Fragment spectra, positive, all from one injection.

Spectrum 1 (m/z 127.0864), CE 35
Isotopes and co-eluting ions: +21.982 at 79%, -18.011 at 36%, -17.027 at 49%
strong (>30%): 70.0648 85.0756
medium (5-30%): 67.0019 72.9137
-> C6H11N2O+; most likely C6H10N2O as [M+H]+. No structure assigned. Confidence 0.82. tR 9.4 min.
Peaks:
  70.0648 C4H8N+ loss of C2H3NO
  85.0756 C4H9N2+ loss of C2H2O

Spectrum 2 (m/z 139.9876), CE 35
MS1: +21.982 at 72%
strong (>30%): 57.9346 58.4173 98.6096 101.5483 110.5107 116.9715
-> Likely inorganic or metal-containing ion. This scan alone may not settle the call. Confidence 0.78. tR 9.3 min.

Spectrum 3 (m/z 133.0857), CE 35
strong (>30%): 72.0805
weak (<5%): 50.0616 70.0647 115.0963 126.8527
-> The ion is C6H13O3+. Some main peaks are unassigned, so the spectrum may be mixed. tR 9.2 min.

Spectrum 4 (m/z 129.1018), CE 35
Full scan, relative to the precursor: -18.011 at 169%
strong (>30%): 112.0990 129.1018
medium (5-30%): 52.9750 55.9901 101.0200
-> C6H13N2O+; most likely C6H12N2O as [M+H]+. No structure assigned. Confidence 0.76. tR 9.4 min.

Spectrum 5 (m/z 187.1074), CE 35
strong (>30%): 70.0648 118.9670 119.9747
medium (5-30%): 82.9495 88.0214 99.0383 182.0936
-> C8H15N2O3+; most likely C8H14N2O3 as [M+H]+. No structure assigned. Some main peaks are unassigned, so the spectrum may be mixed. The spectrum may be mixed. tR 9.3 min.

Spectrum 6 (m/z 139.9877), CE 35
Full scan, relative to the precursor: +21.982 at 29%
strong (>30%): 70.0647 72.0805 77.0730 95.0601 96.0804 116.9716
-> Likely inorganic or metal-containing ion. This scan alone may not settle the call. Confidence 0.78. tR 9.2 min.

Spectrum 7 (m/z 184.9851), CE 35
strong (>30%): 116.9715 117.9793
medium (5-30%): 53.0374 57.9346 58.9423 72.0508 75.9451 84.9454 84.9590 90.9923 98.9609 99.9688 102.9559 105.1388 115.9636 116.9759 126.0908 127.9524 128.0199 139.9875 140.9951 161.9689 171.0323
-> Likely inorganic or metal-containing ion. Confidence 0.80. tR 9.3 min.

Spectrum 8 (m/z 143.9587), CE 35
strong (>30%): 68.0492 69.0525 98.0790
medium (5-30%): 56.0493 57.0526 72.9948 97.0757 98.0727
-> Unknown. The spectrum may be mixed. tR 9.2 min.

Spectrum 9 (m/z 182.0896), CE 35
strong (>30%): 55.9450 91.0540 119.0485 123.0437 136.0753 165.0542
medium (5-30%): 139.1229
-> The ion is C6H13N3NaO2+. This ion alone may not settle the call. Some main peaks are unassigned, so the spectrum may be mixed. The spectrum may be mixed. tR 9.2 min.

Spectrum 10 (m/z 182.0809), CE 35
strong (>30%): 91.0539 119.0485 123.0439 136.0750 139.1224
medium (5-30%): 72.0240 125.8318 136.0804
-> [M+H]+ of C9H11NO3; a weak lead is Tyrosine, NC(Cc1ccc(O)cc1)C(=O)O or something close to it. Class: Carboxylic acids and derivatives. Confidence 0.65. The spectrum may be mixed. tR 9.2 min.
Ranked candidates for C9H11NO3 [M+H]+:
  Tyrosine, NC(Cc1ccc(O)cc1)C(=O)O 0.06
  o-Tyrosine, NC(Cc1ccccc1O)C(=O)O 0.04
  something else 0.90
Peaks:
  91.0539 C7H7+ loss of C2H5NO3
  119.0485 C8H7O+ loss of CH5NO2
  123.0439 C7H7O2+ loss of C2H5NO
  136.0750 C8H10NO+ loss of CH2O2

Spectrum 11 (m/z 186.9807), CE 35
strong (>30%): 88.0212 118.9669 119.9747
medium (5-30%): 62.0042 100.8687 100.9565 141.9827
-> Likely inorganic or metal-containing ion. Confidence 0.80. tR 9.2 min.

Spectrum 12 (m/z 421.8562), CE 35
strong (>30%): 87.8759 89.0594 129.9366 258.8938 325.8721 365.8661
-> Likely inorganic or metal-containing ion. Confidence 0.65. tR 9.4 min.

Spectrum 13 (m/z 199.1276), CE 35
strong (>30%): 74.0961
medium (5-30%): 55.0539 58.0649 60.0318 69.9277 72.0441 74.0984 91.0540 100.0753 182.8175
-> Unassigned. The spectrum may be mixed. tR 9.3 min.

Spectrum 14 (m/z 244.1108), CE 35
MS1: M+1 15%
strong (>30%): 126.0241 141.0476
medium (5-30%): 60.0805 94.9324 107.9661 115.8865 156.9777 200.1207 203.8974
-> Likely S-methyl-ergothioneine, CSc1ncc(CC(C(=O)[O-])[N+](C)(C)C)[nH]1 (C10H17N3O2S, [M+H]+). Confidence 0.80. tR 9.4 min.
Ranked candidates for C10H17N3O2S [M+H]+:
  S-methyl-ergothioneine, CSc1ncc(CC(C(=O)[O-])[N+](C)(C)C)[nH]1 0.80
  something else 0.20
Peaks:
  60.0805 C3H10N+ protonated trimethylamine
  126.0241 C5H6N2S+•
  141.0476 C6H9N2S+
  200.1207 C9H18N3S+ loss of CO2

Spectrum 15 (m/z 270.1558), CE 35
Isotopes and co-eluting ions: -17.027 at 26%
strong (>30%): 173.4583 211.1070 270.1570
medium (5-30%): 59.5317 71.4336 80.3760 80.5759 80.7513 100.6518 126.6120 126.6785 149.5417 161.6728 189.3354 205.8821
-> The ion is C11H20N5O3+. This scan alone may not settle the call. Some main peaks are unassigned, so the spectrum may be mixed. tR 9.2 min.

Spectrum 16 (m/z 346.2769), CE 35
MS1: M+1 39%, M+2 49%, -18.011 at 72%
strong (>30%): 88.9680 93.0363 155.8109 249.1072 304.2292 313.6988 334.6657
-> Best ion formula, uncertain: C19H40NO2S+. Confidence 0.66. tR 9.2 min.
Ranked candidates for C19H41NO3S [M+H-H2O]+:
  Zwittergent 3-14, CCCCCCCCCCCCCC[N+](C)(C)CCCS(=O)(=O)[O-] 0.20
  something else 0.80
Peaks:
  88.9680 C2HO2S+
  93.0363 C3H9OS+
  304.2292 C16H34NO2S+ loss of C3H6

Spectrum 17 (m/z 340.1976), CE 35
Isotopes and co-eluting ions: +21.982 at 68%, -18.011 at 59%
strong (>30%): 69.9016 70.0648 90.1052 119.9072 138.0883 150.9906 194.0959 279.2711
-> The ion is C15H26N5O4+. This scan alone may not settle the call. tR 9.3 min.

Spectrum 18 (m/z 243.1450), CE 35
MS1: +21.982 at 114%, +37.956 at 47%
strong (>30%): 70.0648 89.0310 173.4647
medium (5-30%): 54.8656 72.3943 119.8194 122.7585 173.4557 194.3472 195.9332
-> The ion is C10H19N4O3+. This scan alone may not settle the call. Some main peaks are unassigned, so the spectrum may be mixed. tR 9.2 min.

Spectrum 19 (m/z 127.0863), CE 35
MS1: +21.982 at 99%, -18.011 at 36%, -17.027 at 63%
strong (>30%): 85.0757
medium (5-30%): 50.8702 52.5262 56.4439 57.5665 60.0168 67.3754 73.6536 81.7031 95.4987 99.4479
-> The ion is C6H11N2O+. This scan alone may not settle the call. tR 9.2 min.

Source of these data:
Sample origin: Homo sapiens
Acquired on: Obitrap ID-X Tribrid
Study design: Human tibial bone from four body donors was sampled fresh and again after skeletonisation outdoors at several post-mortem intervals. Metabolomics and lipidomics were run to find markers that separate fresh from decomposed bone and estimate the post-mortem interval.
Sample metadata: method: HILIC, positive ESI, metabolomics; time: 219 days post-mortem; clinical group: deceased body donor; decomposition stage: Skeletonised; material: tibial bone
Dataset: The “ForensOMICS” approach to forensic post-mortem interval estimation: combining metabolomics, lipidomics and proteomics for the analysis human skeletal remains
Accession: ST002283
